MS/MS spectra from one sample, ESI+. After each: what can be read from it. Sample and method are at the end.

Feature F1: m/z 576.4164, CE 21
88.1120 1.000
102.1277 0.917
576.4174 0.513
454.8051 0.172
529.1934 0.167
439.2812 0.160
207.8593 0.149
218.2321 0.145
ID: Formula: undetermined. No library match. RT 17.7 min.

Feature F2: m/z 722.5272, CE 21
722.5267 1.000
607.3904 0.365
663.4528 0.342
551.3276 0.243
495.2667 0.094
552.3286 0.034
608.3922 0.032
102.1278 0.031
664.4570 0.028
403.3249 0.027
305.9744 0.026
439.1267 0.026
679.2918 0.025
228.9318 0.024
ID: Losses from the precursor: C3H9N to 663.4528. Formula: undetermined. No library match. RT 17.7 min.

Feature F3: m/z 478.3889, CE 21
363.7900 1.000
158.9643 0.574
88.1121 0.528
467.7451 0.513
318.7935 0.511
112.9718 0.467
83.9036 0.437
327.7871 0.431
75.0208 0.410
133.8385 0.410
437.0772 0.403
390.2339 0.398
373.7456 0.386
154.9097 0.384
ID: Tentative composition C29H52NO4+. This scan alone may not settle the call. Some main peaks are unassigned, so the spectrum may be mixed. RT 17.7 min.

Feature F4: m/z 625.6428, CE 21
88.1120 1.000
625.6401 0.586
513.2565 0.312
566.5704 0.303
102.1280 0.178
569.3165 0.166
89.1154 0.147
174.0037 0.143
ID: Losses from the precursor: C3H9N to 566.5704. Formula: undetermined. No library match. The spectrum may be mixed. RT 17.6 min.

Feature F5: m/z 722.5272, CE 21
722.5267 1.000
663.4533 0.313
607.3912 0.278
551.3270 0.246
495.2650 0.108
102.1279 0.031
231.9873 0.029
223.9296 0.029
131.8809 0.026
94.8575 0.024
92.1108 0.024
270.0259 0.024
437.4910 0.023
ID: Losses from the precursor: C3H9N to 663.4533. Formula: undetermined. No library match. RT 17.6 min.

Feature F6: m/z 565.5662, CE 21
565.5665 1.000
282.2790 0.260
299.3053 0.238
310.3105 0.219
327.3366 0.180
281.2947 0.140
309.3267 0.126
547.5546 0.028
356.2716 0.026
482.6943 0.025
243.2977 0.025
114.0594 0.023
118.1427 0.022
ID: Likely N-[2-(hexadecanoylamino)ethyl]octadecanamide, CCCCCCCCCCCCCCCCCC(=O)NCCNC(=O)CCCCCCCCCCCCCCC or a close isomer (C36H72N2O2, [M+H]+). Confidence 0.72. RT 17.7 min.
Peaks:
  565.5665 C36H73N2O2+ (precursor)
  547.5546 C36H71N2O+ loss of H2O
  327.3366 C20H43N2O+
  310.3105 C20H40NO+
  309.3267 C20H41N2+
  299.3053 C18H39N2O+
  282.2790 C18H36NO+
  281.2947 C18H37N2+
Chance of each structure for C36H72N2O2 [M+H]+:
  N-[2-(hexadecanoylamino)ethyl]octadecanamide, CCCCCCCCCCCCCCCCCC(=O)NCCNC(=O)CCCCCCCCCCCCCCC, p=0.72
  other, p=0.28

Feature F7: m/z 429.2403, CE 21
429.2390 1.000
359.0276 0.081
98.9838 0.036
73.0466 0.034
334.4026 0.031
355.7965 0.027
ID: Reads as siloxane background ion. This scan alone may not settle the call. Confidence 0.93. RT 17.6 min.

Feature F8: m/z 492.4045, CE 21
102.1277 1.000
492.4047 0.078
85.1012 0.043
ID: [M+H]+ of C30H53NO4; best candidate, uncertain: CCCCCCNC(=O)CCC(C)C1CCC2C3C(O)CC4CC(O)CCC4(C)C3CC(O)C12C. Confidence 0.51. RT 17.7 min.
Peaks:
  492.4047 C30H54NO4+ (precursor)
  102.1277 C6H16N+
  85.1012 C6H13+
Chance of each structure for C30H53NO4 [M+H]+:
  CCCCCCNC(=O)CCC(C)C1CCC2C3C(O)CC4CC(O)CCC4(C)C3CC(O)C12C, p=0.51
  CCCCCCNC(=O)CCC(C)C1CCC2C3C(O)C(O)C4CC(O)CCC4(C)C3CCC12C (in silico), p=0.04
  other, p=0.45

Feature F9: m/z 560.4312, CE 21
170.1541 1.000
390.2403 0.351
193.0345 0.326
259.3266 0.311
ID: Tentative composition C34H58NO5+. This scan alone may not settle the call. Confidence 0.77. RT 17.7 min.
Peaks:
  390.2403 C23H34O5+•
  170.1541 C10H20NO+

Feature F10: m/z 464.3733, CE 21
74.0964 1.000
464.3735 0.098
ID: Tentative composition C28H50NO4+. Confidence 0.71. RT 17.7 min.
Peaks:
  464.3735 C28H50NO4+ (precursor)
  74.0964 C4H12N+

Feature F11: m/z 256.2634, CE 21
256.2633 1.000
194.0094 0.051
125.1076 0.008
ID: Ion formula C16H34NO+; adduct and structure open. Possibly formed in the source. RT 17.7 min.

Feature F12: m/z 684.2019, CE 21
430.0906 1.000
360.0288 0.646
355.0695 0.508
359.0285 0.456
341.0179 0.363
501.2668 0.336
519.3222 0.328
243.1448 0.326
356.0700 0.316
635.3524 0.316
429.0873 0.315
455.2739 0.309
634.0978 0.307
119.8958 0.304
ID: Reads as siloxane background ion. This scan alone may not settle the call. Confidence 0.93. RT 17.6 min.

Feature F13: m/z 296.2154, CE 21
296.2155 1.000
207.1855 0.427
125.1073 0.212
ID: Candidate ion formulas, none certain: C16H30N3S+, score 0.88. If right, neutral C16H29N3S, [M+H]+. Assuming C16H30N3S+: main product ions: 207.1855 C13H23N2+, 125.1073 C7H13N2+. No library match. RT 17.6 min.

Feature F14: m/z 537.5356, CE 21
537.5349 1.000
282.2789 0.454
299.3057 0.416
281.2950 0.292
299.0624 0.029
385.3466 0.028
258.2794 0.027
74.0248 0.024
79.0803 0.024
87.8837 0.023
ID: Likely N-[2-(hexadecanoylamino)ethyl]hexadecanamide, CCCCCCCCCCCCCCCC(=O)NCCNC(=O)CCCCCCCCCCCCCCC or a close isomer (C34H68N2O2, [M+H]+). Likely class: Fatty Acyls. Confidence 0.72. RT 17.6 min.
Peaks:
  537.5349 C34H69N2O2+ (precursor)
  299.3057 C18H39N2O+
  282.2789 C18H36NO+
  281.2950 C18H37N2+
  258.2794 C16H36NO+
Chance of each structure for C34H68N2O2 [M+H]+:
  N-[2-(hexadecanoylamino)ethyl]hexadecanamide, CCCCCCCCCCCCCCCC(=O)NCCNC(=O)CCCCCCCCCCCCCCC, p=0.72
  2-hexyl-N-[2-(2-hexyldecanoylamino)ethyl]decanamide, CCCCCCCCC(CCCCCC)C(=O)NCCNC(=O)C(CCCCCC)CCCCCCCC, p=0.04
  other, p=0.24

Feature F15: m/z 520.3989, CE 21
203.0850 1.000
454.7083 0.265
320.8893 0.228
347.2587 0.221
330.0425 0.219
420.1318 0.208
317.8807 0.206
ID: Candidate ion formulas, none certain: C31H54NO5+, score 0.44. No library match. RT 17.6 min.

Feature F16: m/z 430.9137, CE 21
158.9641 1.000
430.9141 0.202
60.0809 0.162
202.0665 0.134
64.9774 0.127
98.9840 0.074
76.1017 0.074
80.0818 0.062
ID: Reads as inorganic or metal-containing ion. This scan alone may not settle the call. Confidence 0.78. The spectrum may be mixed. RT 17.7 min.

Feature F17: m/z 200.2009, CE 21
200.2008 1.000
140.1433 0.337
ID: Ion C12H26NO+, likely [M+H]+ of C12H25NO; structure open. Confidence 0.88. RT 17.6 min.
Peaks:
  200.2008 C12H26NO+ (precursor)
  140.1433 C9H18N+ loss of C3H8O

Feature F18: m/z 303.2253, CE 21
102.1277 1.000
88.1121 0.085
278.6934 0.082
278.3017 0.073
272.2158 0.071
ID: Formula: undetermined. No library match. RT 17.6 min.

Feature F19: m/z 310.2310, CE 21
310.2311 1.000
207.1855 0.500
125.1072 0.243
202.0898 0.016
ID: [M+H]+ of C17H31N3S; best candidate, uncertain: N,N'-dicyclohexylthiomorpholine-4-carboximidamide, C1CCC(N=C(NC2CCCCC2)N2CCSCC2)CC1. Confidence 0.57. RT 17.7 min.
Peaks:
  310.2311 C17H32N3S+ (precursor)
  207.1855 C13H23N2+
  125.1072 C7H13N2+
Chance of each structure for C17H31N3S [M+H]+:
  N,N'-dicyclohexylthiomorpholine-4-carboximidamide, C1CCC(N=C(NC2CCCCC2)N2CCSCC2)CC1, p=0.57
  other, p=0.43

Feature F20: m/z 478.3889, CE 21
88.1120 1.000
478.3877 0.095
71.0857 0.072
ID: Tentative composition C29H52NO4+. Likely class: Steroids and steroid derivatives. Confidence 0.87. RT 17.7 min.
Peaks:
  478.3877 C29H52NO4+ (precursor)
  88.1120 C5H14N+
  71.0857 C5H11+

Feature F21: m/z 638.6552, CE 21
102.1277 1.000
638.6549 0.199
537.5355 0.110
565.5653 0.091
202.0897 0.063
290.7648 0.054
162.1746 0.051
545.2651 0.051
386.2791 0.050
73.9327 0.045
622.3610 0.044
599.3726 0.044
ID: Candidate ion formulas, none certain: C40H84N3O2+, score 0.18. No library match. RT 17.7 min.

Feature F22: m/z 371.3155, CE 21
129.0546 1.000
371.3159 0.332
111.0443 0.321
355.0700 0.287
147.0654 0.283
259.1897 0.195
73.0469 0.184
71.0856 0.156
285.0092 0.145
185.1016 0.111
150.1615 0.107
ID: Likely Di(2-ethylhexyl) adipate, CCCCC(CC)COC(=O)CCCCC(=O)OCC(CC)CCCC (C22H42O4, [M+H]+). Confidence 0.89. RT 17.7 min.
Peaks:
  371.3159 C22H43O4+ (precursor)
  259.1897 C14H27O4+ (*OC(=O)CCCCC(=O)OCC(CC)CCCC)
  147.0654 C6H11O4+
  129.0546 C6H9O3+
  111.0443 C6H7O2+
  71.0856 C5H11+
Chance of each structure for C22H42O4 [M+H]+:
  Di(2-ethylhexyl) adipate, CCCCC(CC)COC(=O)CCCCC(=O)OCC(CC)CCCC, p=0.89
  Dioctyl adipate, CCCCCCCCOC(=O)CCCCC(=O)OCCCCCCCC, p=0.03
  other, p=0.08

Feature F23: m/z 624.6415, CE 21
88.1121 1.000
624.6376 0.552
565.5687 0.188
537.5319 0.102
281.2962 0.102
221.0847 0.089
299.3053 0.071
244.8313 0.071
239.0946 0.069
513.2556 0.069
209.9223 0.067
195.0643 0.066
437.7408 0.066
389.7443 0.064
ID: Losses from the precursor: C3H9N to 565.5687. Formula: undetermined. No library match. RT 17.6 min.

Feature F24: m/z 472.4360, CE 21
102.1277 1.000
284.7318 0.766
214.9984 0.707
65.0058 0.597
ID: Tentative composition C28H58NO4+. This scan alone may not settle the call. Some main peaks are unassigned, so the spectrum may be mixed. RT 17.7 min.

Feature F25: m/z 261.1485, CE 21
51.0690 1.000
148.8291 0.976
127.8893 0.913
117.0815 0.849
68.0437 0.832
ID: Ion formula C16H21O3+; adduct and structure open. This ion alone may not settle the call. RT 17.7 min.

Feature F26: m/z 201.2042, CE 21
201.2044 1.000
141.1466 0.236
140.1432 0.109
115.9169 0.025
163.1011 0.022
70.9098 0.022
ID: Ion formula C12H26NO+; adduct and structure open. What was isolated is the M+1 isotope of that ion. RT 17.6 min.

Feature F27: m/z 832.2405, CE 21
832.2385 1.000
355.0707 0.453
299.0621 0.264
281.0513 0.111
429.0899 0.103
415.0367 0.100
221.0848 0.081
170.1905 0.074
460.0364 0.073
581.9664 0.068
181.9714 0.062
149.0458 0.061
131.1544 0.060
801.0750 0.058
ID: Formula: undetermined. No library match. RT 17.7 min.

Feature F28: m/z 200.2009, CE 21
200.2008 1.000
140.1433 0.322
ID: Ion C12H26NO+, likely [M+H]+ of C12H25NO; structure open. Confidence 0.88. RT 17.7 min.
Peaks:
  200.2008 C12H26NO+ (precursor)
  140.1433 C9H18N+ loss of C3H8O

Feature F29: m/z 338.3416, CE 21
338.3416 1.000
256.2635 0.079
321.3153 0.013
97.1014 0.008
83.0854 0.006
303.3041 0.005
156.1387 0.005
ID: Ion C22H44NO+, likely [M+H]+ of C22H43NO; structure open. Confidence 0.75. RT 17.7 min.
Peaks:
  338.3416 C22H44NO+ (precursor)
  321.3153 C22H41O+ loss of NH3
  303.3041 C22H39+ loss of H2O + NH3
  256.2635 C16H34NO+ loss of C6H10
  156.1387 C9H18NO+
  97.1014 C7H13+
  83.0854 C6H11+
Chance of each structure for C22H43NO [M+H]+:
  N-cyclohexylhexadecanamide, CCCCCCCCCCCCCCCC(=O)NC1CCCCC1, p=0.11
  other, p=0.89

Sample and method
Source: Homo sapiens; human cytomegalovirus
Acquired on: Thermo Orbitrap Exploris 240
Material: cultured primary fibroblast cells
Time: 72 hours post infection
Treatment: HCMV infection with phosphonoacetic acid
Method: positive mode, reversed phase C18
Strain: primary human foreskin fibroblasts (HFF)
Dose: 100 ug/mL
Project: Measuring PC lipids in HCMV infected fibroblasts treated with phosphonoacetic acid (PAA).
